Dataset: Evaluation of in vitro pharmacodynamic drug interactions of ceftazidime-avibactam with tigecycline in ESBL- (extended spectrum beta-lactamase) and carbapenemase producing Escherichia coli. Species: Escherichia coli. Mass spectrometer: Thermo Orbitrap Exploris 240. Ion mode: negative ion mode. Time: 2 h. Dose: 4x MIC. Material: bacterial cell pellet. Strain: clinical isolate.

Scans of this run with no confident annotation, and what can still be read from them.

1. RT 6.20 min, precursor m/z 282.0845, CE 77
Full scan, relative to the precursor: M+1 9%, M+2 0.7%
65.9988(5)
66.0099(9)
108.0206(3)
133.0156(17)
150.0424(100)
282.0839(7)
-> Mass differences fit C5H8O4 to 150.0424. Assigned ions: 150.0424 C5H4N5O-, 65.9988 C3NO-. [M-H]- of C10H13N5O5, probably Guanosine, Nc1nc2c(ncn2C2OC(CO)C(O)C2O)c(=O)[nH]1.
Structure candidates for C10H13N5O5 [M-H]-, most likely first: 83% Guanosine, Nc1nc2c(ncn2C2OC(CO)C(O)C2O)c(=O)[nH]1; 17% not listed

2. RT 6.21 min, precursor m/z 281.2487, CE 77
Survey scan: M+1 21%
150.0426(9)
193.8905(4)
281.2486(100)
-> Composition C18H33O2-; not identified further. This scan alone may not settle the call.

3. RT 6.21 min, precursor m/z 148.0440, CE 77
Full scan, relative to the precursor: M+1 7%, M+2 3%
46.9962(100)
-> [M-H]- of C5H11NO2S; best candidate, uncertain: Methionine, CSCCC(N)C(=O)O.
Structure candidates for C5H11NO2S [M-H]-, most likely first: 60% Methionine, CSCCC(N)C(=O)O; 5% 3-amino-3-methyl-2-sulfanylbutanoic acid, CC(C)(N)C(S)C(=O)O; 35% not listed

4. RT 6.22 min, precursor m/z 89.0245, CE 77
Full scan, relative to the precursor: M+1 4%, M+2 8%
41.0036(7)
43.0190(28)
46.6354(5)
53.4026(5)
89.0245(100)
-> Mass differences fit CH2O2 to 43.0190. Fragment formulas: 43.0190 C2H3O-, 41.0036 C2HO-. Composition C3H5O3-; not identified further.

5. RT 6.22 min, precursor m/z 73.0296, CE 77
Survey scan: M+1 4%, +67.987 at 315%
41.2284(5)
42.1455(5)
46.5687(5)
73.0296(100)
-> Composition C3H5O2-; not identified further. This scan alone may not settle the call.

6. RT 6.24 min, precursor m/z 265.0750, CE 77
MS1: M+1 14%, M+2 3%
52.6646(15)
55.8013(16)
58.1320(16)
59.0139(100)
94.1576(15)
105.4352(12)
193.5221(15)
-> Best ion formula, uncertain: C10H17O6S-. This scan alone may not settle the call.

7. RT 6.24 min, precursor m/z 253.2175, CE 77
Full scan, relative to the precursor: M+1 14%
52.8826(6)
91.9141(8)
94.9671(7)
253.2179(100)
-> Composition C16H29O2-; not identified further. This scan alone may not settle the call.

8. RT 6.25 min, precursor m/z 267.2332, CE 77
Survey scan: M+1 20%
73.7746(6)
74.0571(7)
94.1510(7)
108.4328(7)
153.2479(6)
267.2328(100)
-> Best ion formula, uncertain: C17H31O2-. This scan alone may not settle the call.

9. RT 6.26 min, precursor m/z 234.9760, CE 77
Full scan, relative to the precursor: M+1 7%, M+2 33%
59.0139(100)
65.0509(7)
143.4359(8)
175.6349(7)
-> Reads as inorganic or metal-containing ion. This scan alone may not settle the call.

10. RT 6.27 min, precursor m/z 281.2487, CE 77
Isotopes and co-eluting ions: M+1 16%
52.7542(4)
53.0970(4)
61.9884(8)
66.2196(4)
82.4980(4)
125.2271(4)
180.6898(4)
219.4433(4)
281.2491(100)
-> Composition C18H33O2-; not identified further. This scan alone may not settle the call.

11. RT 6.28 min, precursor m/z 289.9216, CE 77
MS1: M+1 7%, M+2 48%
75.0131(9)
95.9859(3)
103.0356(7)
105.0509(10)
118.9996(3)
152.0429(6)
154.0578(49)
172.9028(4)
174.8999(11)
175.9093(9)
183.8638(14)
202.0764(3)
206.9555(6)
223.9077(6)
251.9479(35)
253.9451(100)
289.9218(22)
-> Reads as inorganic or metal-containing ion.

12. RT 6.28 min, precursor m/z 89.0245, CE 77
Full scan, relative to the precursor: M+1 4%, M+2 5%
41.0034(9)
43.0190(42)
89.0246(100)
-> Mass differences fit CH2O2 to 43.0190. Main product ions: 43.0190 C2H3O-, 41.0034 C2HO-. Composition C3H5O3-; not identified further.

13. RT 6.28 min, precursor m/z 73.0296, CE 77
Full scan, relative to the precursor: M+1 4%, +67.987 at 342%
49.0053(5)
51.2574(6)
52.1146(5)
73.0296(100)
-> Composition C3H5O2-; not identified further. This scan alone may not settle the call.

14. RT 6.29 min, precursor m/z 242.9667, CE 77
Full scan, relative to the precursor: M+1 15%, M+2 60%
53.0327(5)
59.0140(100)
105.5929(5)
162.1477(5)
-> Likely formula C9H9BrO3 ([M-H]-, ion C9H8BrO3-). This scan alone may not settle the call.
Structure candidates for C9H9BrO3 [M-H]-, most likely first: 11% (3-bromo-4-hydroxyphenyl)methyl acetate, CC(=O)OCc1ccc(O)c(Br)c1; 3% (3-bromo-2-hydroxyphenyl)methyl acetate, CC(=O)OCc1cccc(Br)c1O; 86% not listed

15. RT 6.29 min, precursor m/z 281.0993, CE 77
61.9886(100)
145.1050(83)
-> Best ion formula, uncertain: C9H17N2O8-. This scan alone may not settle the call. The spectrum may be mixed.

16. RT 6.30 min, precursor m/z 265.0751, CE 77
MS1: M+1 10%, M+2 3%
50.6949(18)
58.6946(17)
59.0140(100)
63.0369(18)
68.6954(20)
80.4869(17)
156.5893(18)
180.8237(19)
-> Best ion formula, uncertain: C10H17O6S-. Some main peaks are unassigned, so the spectrum may be mixed.
